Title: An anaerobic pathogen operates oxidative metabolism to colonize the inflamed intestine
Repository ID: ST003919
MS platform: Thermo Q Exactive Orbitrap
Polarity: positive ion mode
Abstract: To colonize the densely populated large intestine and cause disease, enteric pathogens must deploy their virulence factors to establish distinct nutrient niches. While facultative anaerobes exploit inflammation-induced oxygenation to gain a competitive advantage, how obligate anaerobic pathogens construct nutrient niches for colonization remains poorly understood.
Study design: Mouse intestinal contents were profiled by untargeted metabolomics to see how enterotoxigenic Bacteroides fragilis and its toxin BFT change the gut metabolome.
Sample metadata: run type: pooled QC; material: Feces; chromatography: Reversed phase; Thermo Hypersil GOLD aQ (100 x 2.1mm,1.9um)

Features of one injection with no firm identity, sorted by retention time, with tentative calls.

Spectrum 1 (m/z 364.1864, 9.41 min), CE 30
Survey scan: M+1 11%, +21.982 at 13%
LARGE: m/z 98.0603 [C5H8NO+],126.0549 [C6H8NO2+],259.1441 [C15H19N2O2+ loss of C3H7NO3]
MEDIUM: m/z 70.0651 [C4H8N+],346.1759 [C18H24N3O4+ loss of H2O],364.1847 [precursor]
SMALL: m/z 81.0484,84.0811 [C5H10N+],86.0968 [C5H12N+],120.0807 [C8H10N+],129.1018 [C6H13N2O+],221.1671,276.1705 [C15H22N3O2+ loss of C3H4O3],318.1802,322.1760 [C16H24N3O4+ loss of C2H2O]
Annotation?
Best ion formula, uncertain: C18H26N3O5+.

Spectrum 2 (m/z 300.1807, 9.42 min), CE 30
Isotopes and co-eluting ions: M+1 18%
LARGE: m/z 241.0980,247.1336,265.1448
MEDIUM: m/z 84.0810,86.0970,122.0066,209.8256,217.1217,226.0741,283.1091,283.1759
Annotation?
The ion is C15H26NO5+.

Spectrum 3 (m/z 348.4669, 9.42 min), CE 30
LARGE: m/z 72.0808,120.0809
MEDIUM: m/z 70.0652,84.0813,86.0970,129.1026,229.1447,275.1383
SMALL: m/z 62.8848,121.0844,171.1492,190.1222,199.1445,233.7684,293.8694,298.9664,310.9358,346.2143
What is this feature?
Low-mass fragments fit 129.1026 C6H13N2O+, 120.0809 C8H10N+, 86.0970 C5H12N+, 84.0813 C5H10N+, 72.0808 C4H10N+, 70.0652 C4H8N+. Commonly read as 120.0809 (phenylalanine immonium), 86.0970 (leucine or isoleucine immonium), 84.0813 (lysine or pipecolate immonium), though other structures fit. No confident formula. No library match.

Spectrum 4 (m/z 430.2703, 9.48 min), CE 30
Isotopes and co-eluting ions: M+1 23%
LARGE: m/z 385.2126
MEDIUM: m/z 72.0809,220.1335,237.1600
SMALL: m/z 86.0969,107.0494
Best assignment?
Neutral losses: C2H7N to 385.2126. Candidate ion formulas, none certain: C24H36N3O4+, score 0.81. If right, neutral C24H35N3O4, [M+H]+. Under C24H36N3O4+: fragments: 385.2126 C22H29N2O4+, 237.1600 C13H21N2O2+, 220.1335 C13H18NO2+, 107.0494 C7H7O+, 86.0969 C5H12N+, 72.0809 C4H10N+. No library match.

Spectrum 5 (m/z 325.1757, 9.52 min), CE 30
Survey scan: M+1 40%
LARGE: m/z 164.0710 [C9H10NO2+ loss of C7H15NO3],182.0812 [C9H12NO3+ loss of C7H13NO2]
SMALL: m/z 70.0652 [C4H8N+],78.8692,84.0813 [C5H10N+],86.0969 [C5H12N+],115.0704,151.0397 [C8H7O3+ loss of C8H18N2O2],160.0768 [C10H10NO+ loss of C6H15NO4],182.0266,210.0235,289.1818
Best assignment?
Best ion formula, uncertain: C16H25N2O5+. This ion alone may not settle the call.

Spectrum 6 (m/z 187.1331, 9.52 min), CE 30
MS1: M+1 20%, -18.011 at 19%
LARGE: m/z 71.0493 [C4H7O+ loss of C6H12O2],85.0655 [C5H9O+ loss of C5H10O2],109.1012 [C8H13+ loss of C2H6O3],133.1014 [C10H13+ loss of 3 H2O],151.1124 [C10H15O+ loss of 2 H2O]
MEDIUM: m/z 55.9347,67.0544 [C5H7+ loss of C5H12O3],81.0704 [C6H9+ loss of C4H10O3],91.0544 [C7H7+ loss of C3H12O3],105.0700 [C8H9+ loss of C2H10O3],107.0856 [C8H11+ loss of C2H8O3],114.9720,119.9755,163.9403,169.1222 [C10H17O2+ loss of H2O]
SMALL: m/z 78.0989,123.1170 [C9H15+ loss of CH2O2 + H2O],146.0289
Annotation?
Ion C10H19O3+, likely [M+H]+ of C10H18O3; structure open.

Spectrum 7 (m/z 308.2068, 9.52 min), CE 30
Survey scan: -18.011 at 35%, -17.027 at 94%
LARGE: m/z 86.0969 [C5H12N+],255.1606,306.3226
MEDIUM: m/z 70.0653 [C4H8N+],72.0812 [C4H10N+],126.1288 [C8H16N+ loss of C6H14O6],265.7884
What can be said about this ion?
Best ion formula, uncertain: C14H30NO6+. This ion alone may not settle the call.

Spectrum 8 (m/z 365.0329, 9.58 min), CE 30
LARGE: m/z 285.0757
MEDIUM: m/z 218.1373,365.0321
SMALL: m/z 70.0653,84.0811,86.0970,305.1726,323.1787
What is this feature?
Neutral losses: SO3 to 285.0757. Low-mass fragments fit 86.0970 C5H12N+, 84.0811 C5H10N+, 70.0653 C4H8N+. No confident formula. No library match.

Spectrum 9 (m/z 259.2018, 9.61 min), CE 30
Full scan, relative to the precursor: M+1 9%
LARGE: m/z 86.0969 [C5H12N+ loss of C8H15NO3]
MEDIUM: m/z 146.1176 [C7H16NO2+ loss of C6H11NO],259.2012 [precursor]
Best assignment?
Tentatively Leu-leu-ome, COC(=O)C(CC(C)C)NC(=O)C(N)CC(C)C or a related isomer (C13H26N2O3, [M+H]+). Likely class: Carboxylic acids and derivatives.
Possible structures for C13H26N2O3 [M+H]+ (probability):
0.52 Leu-leu-ome, COC(=O)C(CC(C)C)NC(=O)C(N)CC(C)C
0.48 other

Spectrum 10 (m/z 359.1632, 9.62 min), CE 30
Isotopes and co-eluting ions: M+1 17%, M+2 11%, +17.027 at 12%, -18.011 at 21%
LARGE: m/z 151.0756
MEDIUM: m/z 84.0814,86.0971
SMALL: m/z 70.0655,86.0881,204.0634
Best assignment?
Low-mass fragments fit 151.0756 C9H11O2+, 70.0655 C4H8N+. No confident formula. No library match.

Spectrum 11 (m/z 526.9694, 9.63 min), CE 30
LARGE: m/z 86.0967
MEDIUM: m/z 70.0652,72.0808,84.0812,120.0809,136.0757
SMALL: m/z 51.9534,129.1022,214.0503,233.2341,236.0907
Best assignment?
Low-mass fragments fit 136.0757 C8H10NO+, 129.1022 C6H13N2O+, 120.0809 C8H10N+, 86.0967 C5H12N+, 84.0812 C5H10N+, 72.0808 C4H10N+, 70.0652 C4H8N+. Commonly read as 136.0757 (tyrosine immonium), 120.0809 (phenylalanine immonium), 86.0967 (leucine or isoleucine immonium), though other structures fit. No confident formula. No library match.

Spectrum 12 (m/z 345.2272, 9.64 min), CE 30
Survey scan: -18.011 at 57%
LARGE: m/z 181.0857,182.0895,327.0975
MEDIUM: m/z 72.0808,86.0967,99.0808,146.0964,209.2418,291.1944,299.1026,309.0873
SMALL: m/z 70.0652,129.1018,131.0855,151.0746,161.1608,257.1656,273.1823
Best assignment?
Low-mass fragments fit 146.0964 C10H12N+, 131.0855 C10H11+, 99.0808 C6H11O+, 86.0967 C5H12N+, 72.0808 C4H10N+, 70.0652 C4H8N+. Commonly read as 86.0967 (leucine or isoleucine immonium), though other structures fit. No confident formula. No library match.

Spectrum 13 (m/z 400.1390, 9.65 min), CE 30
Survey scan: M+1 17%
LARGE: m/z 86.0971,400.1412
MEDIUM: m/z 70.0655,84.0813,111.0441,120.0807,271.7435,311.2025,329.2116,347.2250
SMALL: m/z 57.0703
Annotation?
Low-mass fragments fit 120.0807 C8H10N+, 111.0441 C6H7O2+, 84.0813 C5H10N+, 70.0655 C4H8N+, 57.0703 C4H9+. Commonly read as 120.0807 (phenylalanine immonium), 84.0813 (lysine or pipecolate immonium), 70.0655 (proline immonium), though other structures fit. No confident formula. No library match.

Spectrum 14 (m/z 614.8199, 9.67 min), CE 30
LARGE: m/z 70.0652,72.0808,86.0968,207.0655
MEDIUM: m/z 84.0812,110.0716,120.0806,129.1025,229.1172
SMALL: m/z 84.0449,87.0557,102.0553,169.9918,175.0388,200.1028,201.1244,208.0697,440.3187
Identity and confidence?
Low-mass fragments fit 129.1025 C6H13N2O+, 120.0806 C8H10N+, 110.0716 C5H8N3+, 102.0553 C4H8NO2+, 87.0557 C3H7N2O+, 86.0968 C5H12N+, 84.0812 C5H10N+, 84.0449 C4H6NO+, 72.0808 C4H10N+, 70.0652 C4H8N+. Commonly read as 120.0806 (phenylalanine immonium), 110.0716 (histidine immonium), 86.0968 (leucine or isoleucine immonium), though other structures fit. No confident formula. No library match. The spectrum may be mixed.

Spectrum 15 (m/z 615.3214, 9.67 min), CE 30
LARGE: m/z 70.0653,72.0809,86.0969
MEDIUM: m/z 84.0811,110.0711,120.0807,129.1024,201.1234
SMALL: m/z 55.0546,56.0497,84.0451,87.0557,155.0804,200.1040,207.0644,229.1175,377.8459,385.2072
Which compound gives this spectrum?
Low-mass fragments fit 129.1024 C6H13N2O+, 120.0807 C8H10N+, 110.0711 C5H8N3+, 87.0557 C3H7N2O+, 86.0969 C5H12N+, 84.0811 C5H10N+, 72.0809 C4H10N+, 70.0653 C4H8N+, 56.0497 C3H6N+, 55.0546 C4H7+. Commonly read as 120.0807 (phenylalanine immonium), 110.0711 (histidine immonium), 86.0969 (leucine or isoleucine immonium), though other structures fit. No confident formula. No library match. The spectrum may be mixed.

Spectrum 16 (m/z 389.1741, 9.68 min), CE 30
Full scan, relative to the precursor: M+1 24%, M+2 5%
LARGE: m/z 181.0860 [C10H13O3+]
SMALL: m/z 86.0968 [C5H12N+],188.0706 [C11H10NO2+],205.0976 [C11H13N2O2+ loss of C6H16O4S]
What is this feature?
Best ion formula, uncertain: C17H29N2O6S+.
Possible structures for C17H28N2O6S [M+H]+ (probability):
0.09 COc1cc(CN2CC(O)C(CS(=O)(=O)N(C)C)C2)cc(OC)c1OC (in silico)
0.03 COc1cc(CN(C)S(=O)(=O)N2CC(C)OC(C)C2)cc(OC)c1OC (in silico)
0.88 other

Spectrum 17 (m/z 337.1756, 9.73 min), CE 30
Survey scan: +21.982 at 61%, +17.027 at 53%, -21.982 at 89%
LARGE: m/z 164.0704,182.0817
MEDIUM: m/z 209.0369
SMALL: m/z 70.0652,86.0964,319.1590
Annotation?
Candidate ion formulas, none certain: C17H25N2O5+, score 0.57. If right, neutral C17H24N2O5, [M+H]+. Under C17H25N2O5+: peaks explained: 182.0817 C9H12NO3+, 164.0704 C9H10NO2+, 86.0964 C5H12N+, 70.0652 C4H8N+. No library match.

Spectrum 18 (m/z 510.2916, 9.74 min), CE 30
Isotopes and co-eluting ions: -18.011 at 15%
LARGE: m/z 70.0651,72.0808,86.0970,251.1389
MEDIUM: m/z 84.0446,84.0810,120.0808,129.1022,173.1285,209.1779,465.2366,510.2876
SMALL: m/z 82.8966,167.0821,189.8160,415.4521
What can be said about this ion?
Low-mass fragments fit 173.1285 C8H17N2O2+, 167.0821 C8H11N2O2+, 129.1022 C6H13N2O+, 120.0808 C8H10N+, 86.0970 C5H12N+, 84.0810 C5H10N+, 84.0446 C4H6NO+, 72.0808 C4H10N+, 70.0651 C4H8N+. Commonly read as 120.0808 (phenylalanine immonium), 86.0970 (leucine or isoleucine immonium), 84.0810 (lysine or pipecolate immonium), though other structures fit. No confident formula. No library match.

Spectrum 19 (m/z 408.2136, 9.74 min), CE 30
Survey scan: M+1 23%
LARGE: m/z 120.0810 [C8H10N+],249.1235 [C13H17N2O3+ loss of C7H13NO3],277.1181 [C14H17N2O4+ loss of C6H13NO2]
MEDIUM: m/z 86.0970 [C5H12N+],102.0554 [C4H8NO2+],209.8068,215.1399 [C10H19N2O3+ loss of C10H11NO3],243.1342 [C11H19N2O4+ loss of C9H11NO2]
SMALL: m/z 66.9673,70.0652 [C4H8N+],72.0809 [C4H10N+],132.1026 [C6H14NO2+],186.0917 [C12H12NO+],197.1285 [C10H17N2O2+],255.9804,334.2032
Identity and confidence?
Ion C20H30N3O6+, likely [M+H]+ of C20H29N3O6; structure open. Likely class: Polypeptides.
Possible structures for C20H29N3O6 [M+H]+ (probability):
0.30 Phe-Glu-Leu, CC(C)CC(NC(=O)C(CCC(=O)O)NC(=O)C(N)Cc1ccccc1)C(=O)O
0.14 Phe-Glu-Ile, CCC(C)C(NC(=O)C(CCC(=O)O)NC(=O)C(N)Cc1ccccc1)C(=O)O
0.56 other

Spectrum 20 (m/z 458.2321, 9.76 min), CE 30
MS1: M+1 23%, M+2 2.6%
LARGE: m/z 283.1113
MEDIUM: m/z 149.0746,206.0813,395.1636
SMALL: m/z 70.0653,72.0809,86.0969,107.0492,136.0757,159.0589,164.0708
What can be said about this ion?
Candidate ion formulas, none certain: C21H36N3O6S+, score 0.76. If right, neutral C21H35N3O6S, [M+H]+. Under C21H36N3O6S+: fragments: 395.1636 C19H27N2O5S+, 283.1113 C13H19N2O3S+, 206.0813 C11H12NO3+, 164.0708 C9H10NO2+, 159.0589 C6H11N2OS+, 149.0746 C5H13N2OS+, 136.0757 C8H10NO+, 107.0492 C7H7O+, 86.0969 C5H12N+, 72.0809 C4H10N+, 70.0653 C4H8N+. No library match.

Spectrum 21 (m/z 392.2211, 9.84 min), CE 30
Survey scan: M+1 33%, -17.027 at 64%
LARGE: m/z 217.1003 [C9H17N2O2S+ loss of C8H17NO3]
MEDIUM: m/z 69.0336 [C4H5O+],70.0651 [C4H8N+],84.0815 [C5H10N+],86.0969 [C5H12N+],110.0710 [C5H8N3+],120.0809 [C8H10N+],140.0714 [C7H10NO2+],149.0233 [C8H5O3+],212.1964,278.0833,308.0932,329.1535 [C15H25N2O4S+ loss of C2H9NO],392.2175 [precursor]
What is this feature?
Best ion formula, uncertain: C17H34N3O5S+. This spectrum alone may not be enough to confirm it.

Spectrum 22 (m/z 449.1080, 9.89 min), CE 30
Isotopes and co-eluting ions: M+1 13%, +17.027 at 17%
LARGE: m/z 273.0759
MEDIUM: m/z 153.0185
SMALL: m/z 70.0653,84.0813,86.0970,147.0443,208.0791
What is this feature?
Neutral losses: C6H8O6 to 273.0759. Low-mass fragments fit 86.0970 C5H12N+, 84.0813 C5H10N+, 70.0653 C4H8N+. No confident formula. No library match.

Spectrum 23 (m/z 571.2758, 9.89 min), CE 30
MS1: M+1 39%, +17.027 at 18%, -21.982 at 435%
LARGE: m/z 571.2745 [precursor]
MEDIUM: m/z 70.0652 [C4H8N+],72.0809 [C4H10N+],86.0972 [C5H12N+],301.1522 [C15H22N2NaO3+],398.2047 [C20H29N3NaO4+ loss of C7H11NO4]
SMALL: m/z 84.0451 [C4H6NO+],84.0810 [C5H10N+],110.0718 [C5H8N3+],120.0808 [C8H10N+],129.1024 [C6H13N2O+],188.0685 [C9H11NNaO2+],358.1725,430.1964,455.2233 [C19H34N3NaO8+•],499.2546,527.2490,556.5831
What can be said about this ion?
Best ion formula, uncertain: C27H40N4NaO8+. This ion alone may not settle the call.

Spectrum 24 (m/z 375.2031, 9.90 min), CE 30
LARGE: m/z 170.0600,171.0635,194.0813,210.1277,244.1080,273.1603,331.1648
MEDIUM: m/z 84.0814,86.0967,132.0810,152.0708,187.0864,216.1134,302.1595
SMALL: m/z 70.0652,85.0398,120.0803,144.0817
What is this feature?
Candidate ion formulas, none certain: C19H27N4O4+, score 0.66. If right, neutral C19H26N4O4, [M+H]+. Under C19H27N4O4+: peaks explained: 331.1648 C18H23N2O4+, 273.1603 C16H21N2O2+, 244.1080 C13H14N3O2+, 216.1134 C12H14N3O+, 210.1277 C15H16N+, 194.0813 C10H12NO3+, 187.0864 C11H11N2O+, 170.0600 C11H8NO+, 152.0708 C8H10NO2+, 144.0817 C10H10N+, 132.0810 C9H10N+, 120.0803 C8H10N+, 86.0967 C5H12N+, 85.0398 C3H5N2O+, 84.0814 C5H10N+, 70.0652 C4H8N+. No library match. The spectrum may be mixed.

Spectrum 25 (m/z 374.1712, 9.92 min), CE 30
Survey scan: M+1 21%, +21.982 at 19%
LARGE: m/z 170.0602 [C11H8NO+]
SMALL: m/z 86.0968 [C5H12N+],130.0501 [C5H8NO3+],215.0831,301.1537,356.0851
What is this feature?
Ion C19H24N3O5+, likely [M+H]+ of C19H23N3O5; structure open.
